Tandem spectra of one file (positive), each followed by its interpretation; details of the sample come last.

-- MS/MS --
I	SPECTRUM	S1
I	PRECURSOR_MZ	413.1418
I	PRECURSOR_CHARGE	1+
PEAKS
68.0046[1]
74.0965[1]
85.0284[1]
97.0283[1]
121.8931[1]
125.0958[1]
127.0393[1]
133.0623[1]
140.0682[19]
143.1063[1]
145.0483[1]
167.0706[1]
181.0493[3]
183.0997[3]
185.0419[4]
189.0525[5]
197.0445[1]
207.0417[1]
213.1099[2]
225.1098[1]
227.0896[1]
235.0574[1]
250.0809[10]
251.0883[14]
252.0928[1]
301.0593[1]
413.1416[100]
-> Ion C17H26NaO10+, likely [M+Na]+ of C17H26O10; structure open. Estimated probability 0.95. RT 51 s.
Assigned peaks: m/z 85.0284 C4H5O2+; m/z 97.0283 C5H5O2+; m/z 127.0393 C6H7O3+; m/z 143.1063 C8H15O2+; m/z 181.0493 C9H9O4+; m/z 183.0997 C8H16NaO3+; m/z 185.0419 C6H10NaO5+; m/z 189.0525 C9H10NaO3+; m/z 213.1099 C9H18NaO4+; m/z 225.1098 C10H18NaO4+; m/z 235.0574 C10H12NaO5+; m/z 250.0809 C11H15NaO5+•; m/z 251.0883 C11H16NaO5+; m/z 413.1416 precursor
Candidates for C17H26O10 [M+Na]+, with the chance of each: COc1cc(CC(O)CO)cc(OC)c1OC1OC(CO)C(O)C(O)C1O, p=48%; none of these, p=52%

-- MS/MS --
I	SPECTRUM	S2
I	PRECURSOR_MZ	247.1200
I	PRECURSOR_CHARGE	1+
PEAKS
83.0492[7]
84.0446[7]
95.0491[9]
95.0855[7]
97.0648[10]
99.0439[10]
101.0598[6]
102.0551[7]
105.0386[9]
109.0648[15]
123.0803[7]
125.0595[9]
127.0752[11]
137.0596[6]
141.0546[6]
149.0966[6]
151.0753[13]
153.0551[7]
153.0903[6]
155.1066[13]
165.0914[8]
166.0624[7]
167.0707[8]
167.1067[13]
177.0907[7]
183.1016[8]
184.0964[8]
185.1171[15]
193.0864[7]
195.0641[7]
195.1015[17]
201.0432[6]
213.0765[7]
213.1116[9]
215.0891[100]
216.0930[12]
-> Small ions: 102.0551 C4H8NO2+, 101.0598 C5H9O2+, 95.0855 C7H11+, 84.0446 C4H6NO+. RT 40 s.

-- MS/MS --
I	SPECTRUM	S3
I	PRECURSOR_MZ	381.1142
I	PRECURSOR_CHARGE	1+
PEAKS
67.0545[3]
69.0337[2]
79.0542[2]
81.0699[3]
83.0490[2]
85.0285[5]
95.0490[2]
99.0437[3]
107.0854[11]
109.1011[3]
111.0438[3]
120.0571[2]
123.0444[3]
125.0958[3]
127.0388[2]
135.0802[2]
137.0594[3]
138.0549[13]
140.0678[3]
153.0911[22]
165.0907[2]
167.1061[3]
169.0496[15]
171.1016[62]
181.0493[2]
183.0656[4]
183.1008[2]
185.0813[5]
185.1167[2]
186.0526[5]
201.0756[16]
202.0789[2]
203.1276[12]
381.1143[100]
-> Ion formula probably C16H22NaO9+. Estimated probability 0.51. RT 94 s.
Assigned peaks: m/z 67.0545 C5H7+; m/z 81.0699 C6H9+; m/z 85.0285 C4H5O2+; m/z 99.0437 C5H7O2+; m/z 107.0854 C8H11+; m/z 109.1011 C8H13+; m/z 111.0438 C6H7O2+; m/z 123.0444 C7H7O2+; m/z 137.0594 C8H9O2+; m/z 153.0911 C9H13O2+; m/z 167.1061 C10H15O2+; m/z 169.0496 C8H9O4+; m/z 171.1016 C9H15O3+; m/z 183.0656 C9H11O4+; m/z 185.0813 C9H13O4+; m/z 201.0756 C9H13O5+; m/z 203.1276 C10H19O4+; m/z 381.1143 precursor

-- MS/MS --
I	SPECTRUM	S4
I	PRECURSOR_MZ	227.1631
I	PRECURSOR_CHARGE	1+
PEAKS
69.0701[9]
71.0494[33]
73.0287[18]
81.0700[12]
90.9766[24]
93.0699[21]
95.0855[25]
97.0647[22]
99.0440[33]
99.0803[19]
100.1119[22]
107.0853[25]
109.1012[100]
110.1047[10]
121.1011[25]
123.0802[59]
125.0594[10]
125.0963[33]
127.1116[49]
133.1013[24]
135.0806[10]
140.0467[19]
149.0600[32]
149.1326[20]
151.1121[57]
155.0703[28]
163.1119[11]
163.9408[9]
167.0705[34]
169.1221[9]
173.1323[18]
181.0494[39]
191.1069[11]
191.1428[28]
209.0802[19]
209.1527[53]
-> Ion C13H23O3+, likely [M+H]+ of C13H22O3; structure open. Estimated probability 0.89. RT 7 s.
Assigned peaks: m/z 69.0701 C5H9+; m/z 71.0494 C4H7O+; m/z 73.0287 C3H5O2+; m/z 81.0700 C6H9+; m/z 93.0699 C7H9+; m/z 95.0855 C7H11+; m/z 97.0647 C6H9O+; m/z 99.0440 C5H7O2+; m/z 99.0803 C6H11O+; m/z 107.0853 C8H11+; m/z 109.1012 C8H13+; m/z 125.0594 C7H9O2+; m/z 127.1116 C8H15O+; m/z 133.1013 C10H13+ loss of C3H10O3; m/z 149.1326 C11H17+ loss of C2H6O3; m/z 151.1121 C10H15O+ loss of C3H8O2; m/z 155.0703 C8H11O3+ loss of C5H12; m/z 163.1119 C11H15O+ loss of C2H8O2; m/z 169.1221 C10H17O2+ loss of C3H6O; m/z 173.1323 C13H17+ loss of 3 H2O; m/z 191.1428 C13H19O+ loss of 2 H2O; m/z 209.1527 C13H21O2+ loss of H2O

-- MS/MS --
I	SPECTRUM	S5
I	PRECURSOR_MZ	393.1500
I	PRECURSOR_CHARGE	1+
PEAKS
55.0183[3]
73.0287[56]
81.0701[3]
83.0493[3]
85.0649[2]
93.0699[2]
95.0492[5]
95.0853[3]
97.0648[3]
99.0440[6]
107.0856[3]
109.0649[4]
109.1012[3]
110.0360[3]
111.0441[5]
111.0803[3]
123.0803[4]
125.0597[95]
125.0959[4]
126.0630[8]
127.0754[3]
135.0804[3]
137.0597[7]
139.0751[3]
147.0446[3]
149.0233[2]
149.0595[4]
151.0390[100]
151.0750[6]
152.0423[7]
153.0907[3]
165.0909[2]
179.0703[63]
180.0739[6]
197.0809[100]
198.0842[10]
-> The ion at 197.0809 would be the monomer if this is a proton-bound dimer. Candidate ion formulas, none certain: C15H25N2O10+ (score 0.56, explains 97%). Top candidate: [M+H]+ of C15H24N2O10. Under C15H25N2O10+: fragments: 197.0809 C10H13O4+, 179.0703 C10H11O3+, 151.0750 C9H11O2+, 151.0390 C8H7O3+, 149.0595 C9H9O2+, 137.0597 C8H9O2+, 125.0597 C7H9O2+, 111.0441 C6H7O2+, 109.0649 C7H9O+, 99.0440 C5H7O2+, 95.0492 C6H7O+, 73.0287 C3H5O2+. RT 112 s.

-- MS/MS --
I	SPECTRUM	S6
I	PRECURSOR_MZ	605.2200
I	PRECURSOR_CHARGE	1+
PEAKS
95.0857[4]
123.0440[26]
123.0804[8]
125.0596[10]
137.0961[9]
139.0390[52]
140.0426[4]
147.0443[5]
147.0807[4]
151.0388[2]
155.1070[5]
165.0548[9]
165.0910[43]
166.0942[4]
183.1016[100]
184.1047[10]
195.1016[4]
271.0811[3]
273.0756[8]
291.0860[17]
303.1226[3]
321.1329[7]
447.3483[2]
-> Candidate ion formulas, none certain: C25H37N2O15+ (score 0.13, explains 96%). Small ions: 155.1070 C9H15O2+. RT 84 s.

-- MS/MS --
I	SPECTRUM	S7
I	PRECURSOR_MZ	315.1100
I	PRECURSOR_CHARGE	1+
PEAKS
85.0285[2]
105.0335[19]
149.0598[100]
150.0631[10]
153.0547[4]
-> Candidate ion formulas, none certain: C15H15N4O4+ (score 0.15, explains 100%). RT 32 s.

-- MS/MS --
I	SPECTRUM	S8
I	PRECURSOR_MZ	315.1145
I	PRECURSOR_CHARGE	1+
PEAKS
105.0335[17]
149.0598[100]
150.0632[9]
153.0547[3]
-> Candidate ion formulas, none certain: C11H20N2NaO7+ (score 0.09, explains 94%). RT 50 s.

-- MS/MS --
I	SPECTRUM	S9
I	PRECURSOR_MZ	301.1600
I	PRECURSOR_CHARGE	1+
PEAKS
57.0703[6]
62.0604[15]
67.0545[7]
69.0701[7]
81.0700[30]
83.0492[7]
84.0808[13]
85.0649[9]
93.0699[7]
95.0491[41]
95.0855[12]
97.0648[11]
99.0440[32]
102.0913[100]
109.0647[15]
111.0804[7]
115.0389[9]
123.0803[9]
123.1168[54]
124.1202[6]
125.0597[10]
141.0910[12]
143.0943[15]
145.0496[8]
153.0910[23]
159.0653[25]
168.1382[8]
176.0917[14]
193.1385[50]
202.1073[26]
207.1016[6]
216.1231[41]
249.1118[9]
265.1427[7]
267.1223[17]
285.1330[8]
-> Small ions: 123.1168 C9H15+, 95.0855 C7H11+, 93.0699 C7H9+, 85.0649 C5H9O+, 84.0808 C5H10N+, 83.0492 C5H7O+, 81.0700 C6H9+, 69.0701 C5H9+, 67.0545 C5H7+, 62.0604 C2H8NO+, 57.0703 C4H9+. RT 112 s.

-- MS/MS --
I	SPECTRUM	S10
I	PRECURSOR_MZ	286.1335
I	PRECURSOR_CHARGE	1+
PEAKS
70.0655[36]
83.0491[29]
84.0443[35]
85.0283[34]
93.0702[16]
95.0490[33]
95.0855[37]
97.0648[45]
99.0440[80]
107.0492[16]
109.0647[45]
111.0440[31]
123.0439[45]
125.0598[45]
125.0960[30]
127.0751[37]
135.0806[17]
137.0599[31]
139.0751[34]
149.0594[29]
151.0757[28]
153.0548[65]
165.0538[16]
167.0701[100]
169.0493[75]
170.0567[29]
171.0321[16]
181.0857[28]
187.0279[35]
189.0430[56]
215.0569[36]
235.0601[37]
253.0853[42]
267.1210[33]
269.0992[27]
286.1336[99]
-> Small ions: 95.0855 C7H11+, 93.0702 C7H9+, 85.0283 C4H5O2+, 84.0443 C4H6NO+, 70.0655 C4H8N+. RT 44 s.

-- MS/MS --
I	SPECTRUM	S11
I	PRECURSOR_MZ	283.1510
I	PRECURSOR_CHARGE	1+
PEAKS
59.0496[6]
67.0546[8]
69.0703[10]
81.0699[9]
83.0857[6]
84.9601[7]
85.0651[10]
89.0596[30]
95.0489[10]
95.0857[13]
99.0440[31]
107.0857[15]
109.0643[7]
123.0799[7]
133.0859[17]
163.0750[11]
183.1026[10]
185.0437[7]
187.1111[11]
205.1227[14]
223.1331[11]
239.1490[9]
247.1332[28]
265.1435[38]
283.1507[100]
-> Small ions: 107.0857 C8H11+, 95.0857 C7H11+, 89.0596 C4H9O2+, 85.0651 C5H9O+, 83.0857 C6H11+, 81.0699 C6H9+, 69.0703 C5H9+, 67.0546 C5H7+, 59.0496 C3H7O+. RT 7 s.

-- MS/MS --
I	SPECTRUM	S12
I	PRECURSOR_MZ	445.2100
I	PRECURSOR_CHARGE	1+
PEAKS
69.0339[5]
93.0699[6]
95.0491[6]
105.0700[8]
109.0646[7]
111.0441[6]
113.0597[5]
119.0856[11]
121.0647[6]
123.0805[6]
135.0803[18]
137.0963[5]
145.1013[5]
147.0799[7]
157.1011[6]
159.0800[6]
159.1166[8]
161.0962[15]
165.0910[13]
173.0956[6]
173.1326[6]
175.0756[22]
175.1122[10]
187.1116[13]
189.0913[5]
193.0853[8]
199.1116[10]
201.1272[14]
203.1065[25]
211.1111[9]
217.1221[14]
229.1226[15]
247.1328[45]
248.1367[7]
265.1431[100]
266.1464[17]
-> [M+H]+ of C21H32O10; probably dihydrophaseic acid 4-O-glucoside, CC(C=CC1(O)C2(C)COC1(C)CC(OC1OC(CO)C(O)C(O)C1O)C2)=CC(=O)O or a near isomer. Estimated probability 0.84. RT 88 s.
Assigned peaks: m/z 69.0339 C4H5O+; m/z 93.0699 C7H9+; m/z 95.0491 C6H7O+; m/z 105.0700 C8H9+; m/z 109.0646 C7H9O+; m/z 111.0441 C6H7O2+; m/z 113.0597 C6H9O2+; m/z 119.0856 C9H11+; m/z 121.0647 C8H9O+; m/z 137.0963 C9H13O+; m/z 145.1013 C11H13+; m/z 147.0799 C10H11O+; m/z 157.1011 C12H13+; m/z 159.0800 C11H11O+; m/z 159.1166 C12H15+; m/z 161.0962 C11H13O+; m/z 165.0910 C10H13O2+; m/z 173.0956 C12H13O+; m/z 173.1326 C13H17+; m/z 175.0756 C11H11O2+; m/z 175.1122 C12H15O+; m/z 187.1116 C13H15O+; m/z 189.0913 C12H13O2+; m/z 193.0853 C11H13O3+; m/z 199.1116 C14H15O+; m/z 201.1272 C14H17O+; m/z 203.1065 C13H15O2+; m/z 211.1111 C15H15O+; m/z 217.1221 C14H17O2+; m/z 229.1226 C15H17O2+; m/z 247.1328 C15H19O3+; m/z 265.1431 C15H21O4+
Candidates for C21H32O10 [M+H]+, with the chance of each: dihydrophaseic acid 4-O-glucoside, CC(C=CC1(O)C2(C)COC1(C)CC(OC1OC(CO)C(O)C(O)C1O)C2)=CC(=O)O, p=84%; none of these, p=16%

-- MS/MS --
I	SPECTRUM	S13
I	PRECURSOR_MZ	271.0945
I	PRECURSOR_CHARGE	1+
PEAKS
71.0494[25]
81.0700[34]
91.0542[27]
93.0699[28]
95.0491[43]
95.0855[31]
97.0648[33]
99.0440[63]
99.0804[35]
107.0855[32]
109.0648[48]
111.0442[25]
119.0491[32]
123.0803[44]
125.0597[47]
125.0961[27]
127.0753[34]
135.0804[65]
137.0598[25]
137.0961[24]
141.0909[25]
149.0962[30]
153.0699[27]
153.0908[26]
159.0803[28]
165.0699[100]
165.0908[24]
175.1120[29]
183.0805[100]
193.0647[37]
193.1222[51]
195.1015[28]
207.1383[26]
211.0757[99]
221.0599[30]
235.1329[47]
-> Ion formula probably C14H16NaO4+. Another ion of the same compound would help confirm this. Estimated probability 0.59. RT 114 s.
Assigned peaks: m/z 71.0494 C4H7O+; m/z 81.0700 C6H9+; m/z 91.0542 C7H7+; m/z 93.0699 C7H9+; m/z 95.0491 C6H7O+; m/z 95.0855 C7H11+; m/z 97.0648 C6H9O+; m/z 99.0440 C5H7O2+; m/z 99.0804 C6H11O+; m/z 107.0855 C8H11+; m/z 109.0648 C7H9O+; m/z 111.0442 C6H7O2+; m/z 119.0491 C8H7O+; m/z 125.0597 C7H9O2+; m/z 127.0753 C7H11O2+; m/z 137.0598 C8H9O2+; m/z 137.0961 C9H13O+; m/z 141.0909 C8H13O2+; m/z 149.0962 C10H13O+; m/z 153.0699 C12H9+; m/z 153.0908 C9H13O2+; m/z 159.0803 C11H11O+; m/z 165.0699 C13H9+; m/z 165.0908 C10H13O2+; m/z 175.1120 C12H15O+ loss of C2HNaO3; m/z 183.0805 C13H11O+ loss of CH5NaO3; m/z 193.0647 C14H9O+ loss of H7NaO3; m/z 195.1015 C11H15O3+ loss of C3HNaO; m/z 211.0757 C14H11O2+ loss of H5NaO2

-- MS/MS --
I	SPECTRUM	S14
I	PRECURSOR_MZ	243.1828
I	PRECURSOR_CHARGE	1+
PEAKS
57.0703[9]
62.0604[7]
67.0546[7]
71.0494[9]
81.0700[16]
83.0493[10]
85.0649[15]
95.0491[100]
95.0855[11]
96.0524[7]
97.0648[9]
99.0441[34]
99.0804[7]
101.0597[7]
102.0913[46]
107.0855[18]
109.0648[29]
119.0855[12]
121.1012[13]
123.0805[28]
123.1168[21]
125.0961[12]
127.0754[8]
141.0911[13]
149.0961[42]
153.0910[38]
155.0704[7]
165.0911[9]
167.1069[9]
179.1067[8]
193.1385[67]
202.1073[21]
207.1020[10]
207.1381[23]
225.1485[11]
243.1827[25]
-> Small ions: 123.1168 C9H15+, 119.0855 C9H11+, 107.0855 C8H11+, 95.0855 C7H11+, 81.0700 C6H9+, 67.0546 C5H7+, 62.0604 C2H8NO+, 57.0703 C4H9+. RT 80 s.

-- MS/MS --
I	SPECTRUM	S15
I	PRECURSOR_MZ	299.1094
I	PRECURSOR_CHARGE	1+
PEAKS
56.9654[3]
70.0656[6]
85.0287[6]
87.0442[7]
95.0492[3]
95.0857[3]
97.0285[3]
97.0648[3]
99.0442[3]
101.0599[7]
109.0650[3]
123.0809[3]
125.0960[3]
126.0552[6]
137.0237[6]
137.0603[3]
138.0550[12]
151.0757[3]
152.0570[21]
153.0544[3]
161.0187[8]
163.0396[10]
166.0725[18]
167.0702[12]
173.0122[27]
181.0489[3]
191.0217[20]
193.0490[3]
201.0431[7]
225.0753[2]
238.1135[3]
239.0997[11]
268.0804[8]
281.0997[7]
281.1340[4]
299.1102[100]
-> Precursor loses H2O to 281.0997. Small ions: 109.0650 C7H9O+, 101.0599 C5H9O2+, 99.0442 C5H7O2+, 97.0285 C5H5O2+, 95.0857 C7H11+, 87.0442 C4H7O2+, 85.0287 C4H5O2+, 70.0656 C4H8N+. RT 30 s.

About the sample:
Sample origin: Homo sapiens
Acquired on: Q Exactive
Extract: ethanol-water (9:1)
Material: oral cavity swab
Method: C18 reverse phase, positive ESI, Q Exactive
Time: day 5
